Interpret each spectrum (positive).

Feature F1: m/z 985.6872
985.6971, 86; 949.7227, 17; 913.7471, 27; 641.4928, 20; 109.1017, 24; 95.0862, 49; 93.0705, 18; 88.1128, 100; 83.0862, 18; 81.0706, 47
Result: Small ions: 109.1017 C8H13+, 95.0862 C7H11+, 88.1128 C5H14N+, 83.0862 C6H11+, 81.0706 C6H9+. No confident formula. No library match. It comes off at 15.3 min.

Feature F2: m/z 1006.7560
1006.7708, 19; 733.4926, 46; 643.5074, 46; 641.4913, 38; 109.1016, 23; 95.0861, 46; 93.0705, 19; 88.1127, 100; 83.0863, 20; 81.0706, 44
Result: Small ions: 109.1016 C8H13+, 95.0861 C7H11+, 88.1127 C5H14N+, 83.0863 C6H11+, 81.0706 C6H9+. No confident formula. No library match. It comes off at 15.4 min.

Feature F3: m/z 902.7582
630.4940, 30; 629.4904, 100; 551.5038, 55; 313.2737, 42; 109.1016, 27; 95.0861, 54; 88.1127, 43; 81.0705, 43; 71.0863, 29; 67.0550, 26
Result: Best ion formula, uncertain: C59H100NO5+. This ion alone may not settle the call. It comes off at 15.4 min.

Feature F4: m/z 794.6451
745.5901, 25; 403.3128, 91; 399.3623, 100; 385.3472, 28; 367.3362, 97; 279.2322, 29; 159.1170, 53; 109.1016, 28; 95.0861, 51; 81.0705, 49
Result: Small ions: 159.1170 C12H15+, 109.1016 C8H13+, 95.0861 C7H11+, 81.0705 C6H9+. No confident formula. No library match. It comes off at 15.4 min.

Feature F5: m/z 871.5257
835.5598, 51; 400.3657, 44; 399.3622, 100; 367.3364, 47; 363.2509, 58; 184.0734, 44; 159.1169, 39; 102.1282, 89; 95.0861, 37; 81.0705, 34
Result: Small ions: 102.1282 C6H16N+, 95.0861 C7H11+, 81.0705 C6H9+. No confident formula. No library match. It comes off at 15.3 min.

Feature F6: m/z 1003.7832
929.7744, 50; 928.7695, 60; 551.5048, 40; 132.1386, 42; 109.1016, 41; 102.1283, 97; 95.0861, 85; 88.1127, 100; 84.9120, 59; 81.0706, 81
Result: Small ions: 132.1386 C7H18NO+, 102.1283 C6H16N+, 95.0861 C7H11+, 88.1127 C5H14N+, 81.0706 C6H9+. No confident formula. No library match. It comes off at 15.4 min.

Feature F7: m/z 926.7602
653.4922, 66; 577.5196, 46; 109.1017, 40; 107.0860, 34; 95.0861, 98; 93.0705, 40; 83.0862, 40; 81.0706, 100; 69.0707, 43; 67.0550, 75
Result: Small ions: 109.1017 C8H13+, 95.0861 C7H11+, 81.0706 C6H9+, 69.0707 C5H9+, 67.0550 C5H7+. No confident formula. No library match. It comes off at 15.3 min.

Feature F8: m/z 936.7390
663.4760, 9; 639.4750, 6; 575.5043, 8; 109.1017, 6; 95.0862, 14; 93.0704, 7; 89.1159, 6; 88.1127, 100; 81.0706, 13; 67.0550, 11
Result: Small ions: 95.0862 C7H11+, 93.0704 C7H9+, 88.1127 C5H14N+, 81.0706 C6H9+, 67.0550 C5H7+. No confident formula. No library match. It comes off at 15.4 min.

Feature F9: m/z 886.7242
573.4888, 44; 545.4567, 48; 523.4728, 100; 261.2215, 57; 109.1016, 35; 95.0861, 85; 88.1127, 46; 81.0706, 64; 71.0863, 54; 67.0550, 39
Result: Small ions: 95.0861 C7H11+, 88.1127 C5H14N+, 81.0706 C6H9+, 71.0863 C5H11+, 67.0550 C5H7+. No confident formula. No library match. It comes off at 15.3 min.

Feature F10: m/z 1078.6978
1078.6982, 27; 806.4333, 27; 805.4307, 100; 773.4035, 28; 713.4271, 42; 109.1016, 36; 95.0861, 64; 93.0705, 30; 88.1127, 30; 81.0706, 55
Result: Small ions: 109.1016 C8H13+, 95.0861 C7H11+, 93.0705 C7H9+, 88.1127 C5H14N+, 81.0706 C6H9+. No confident formula. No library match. It comes off at 15.3 min.

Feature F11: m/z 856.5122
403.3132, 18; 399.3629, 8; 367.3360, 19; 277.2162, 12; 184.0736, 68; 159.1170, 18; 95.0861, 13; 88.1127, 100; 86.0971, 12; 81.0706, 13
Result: Small ions: 159.1170 C12H15+, 95.0861 C7H11+, 88.1127 C5H14N+, 86.0971 C5H12N+, 81.0706 C6H9+. No confident formula. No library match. It comes off at 15.3 min.

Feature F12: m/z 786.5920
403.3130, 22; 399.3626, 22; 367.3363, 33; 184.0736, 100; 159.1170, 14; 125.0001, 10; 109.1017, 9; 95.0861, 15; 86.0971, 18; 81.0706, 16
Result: Small ions: 159.1170 C12H15+, 109.1017 C8H13+, 95.0861 C7H11+, 86.0971 C5H12N+, 81.0706 C6H9+. No confident formula. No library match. It comes off at 15.3 min.

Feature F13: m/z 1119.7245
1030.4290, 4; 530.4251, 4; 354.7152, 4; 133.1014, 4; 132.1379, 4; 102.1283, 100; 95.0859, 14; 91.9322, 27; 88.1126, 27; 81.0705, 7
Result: Small ions: 102.1283 C6H16N+, 95.0859 C7H11+, 88.1126 C5H14N+, 81.0705 C6H9+. No confident formula. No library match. It comes off at 15.3 min.

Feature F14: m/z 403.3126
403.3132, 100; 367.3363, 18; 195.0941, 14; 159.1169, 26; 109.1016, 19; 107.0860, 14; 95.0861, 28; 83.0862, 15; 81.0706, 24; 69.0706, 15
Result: Mass differences fit HCl to 367.3363. Small ions: 109.1016 C8H13+, 95.0861 C7H11+, 83.0862 C6H11+, 81.0706 C6H9+, 69.0706 C5H9+. Tentative formulas, best first: C27H44Cl+ (score 0.09, explains 100%). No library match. It comes off at 15.3 min.

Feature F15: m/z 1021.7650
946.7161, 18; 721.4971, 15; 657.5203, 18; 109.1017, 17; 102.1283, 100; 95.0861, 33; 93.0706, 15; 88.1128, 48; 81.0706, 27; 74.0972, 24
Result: Small ions: 102.1283 C6H16N+, 95.0861 C7H11+, 88.1128 C5H14N+, 81.0706 C6H9+, 74.0972 C4H12N+. No confident formula. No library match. It comes off at 15.3 min.

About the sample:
Organism: Homo sapiens
MS platform: Q-Exactive
Preparation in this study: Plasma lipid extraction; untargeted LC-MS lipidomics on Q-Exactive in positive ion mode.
Clinical group: early-stage lung cancer
Method: positive mode LC-MS, Q-Exactive
Material: plasma
Project: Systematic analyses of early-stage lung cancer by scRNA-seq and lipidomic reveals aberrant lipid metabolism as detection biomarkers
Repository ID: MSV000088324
